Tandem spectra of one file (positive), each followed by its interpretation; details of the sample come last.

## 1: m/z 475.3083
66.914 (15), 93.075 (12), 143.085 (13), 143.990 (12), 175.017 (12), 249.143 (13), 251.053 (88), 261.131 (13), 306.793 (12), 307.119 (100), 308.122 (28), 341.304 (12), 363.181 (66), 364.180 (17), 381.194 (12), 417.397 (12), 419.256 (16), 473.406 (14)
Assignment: Fragments with one fitting formula: 143.085 C11H11+. No formula scored well. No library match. It comes off at 13.0 min.

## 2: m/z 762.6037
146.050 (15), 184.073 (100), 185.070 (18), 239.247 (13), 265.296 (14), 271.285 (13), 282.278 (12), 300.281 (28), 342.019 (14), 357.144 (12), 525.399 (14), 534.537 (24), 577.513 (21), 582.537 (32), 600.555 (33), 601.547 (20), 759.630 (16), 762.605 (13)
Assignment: Mass differences fit C6H10O5 to 600.555, C6H12O6 to 582.537. No formula scored well. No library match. It comes off at 13.2 min.

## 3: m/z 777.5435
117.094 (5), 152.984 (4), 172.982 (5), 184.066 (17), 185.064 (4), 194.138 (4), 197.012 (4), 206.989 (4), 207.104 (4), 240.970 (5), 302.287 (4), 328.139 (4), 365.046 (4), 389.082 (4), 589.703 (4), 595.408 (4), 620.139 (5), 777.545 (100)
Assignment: Ion formula probably C43H79NaO8P+. Another ion of the same compound would help confirm this. It comes off at 12.0 min.

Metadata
Sample origin: Homo sapiens
Mass spectrometer: maXis
Study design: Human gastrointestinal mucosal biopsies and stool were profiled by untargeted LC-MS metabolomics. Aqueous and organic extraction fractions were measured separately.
Preparation in this study: 2013 protocol into aqueous and organic fractions; UPLC-QTOF MS on a maXis instrument.
Material: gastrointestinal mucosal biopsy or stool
Method: aqueous extract, maXis
Dataset: Human dataset
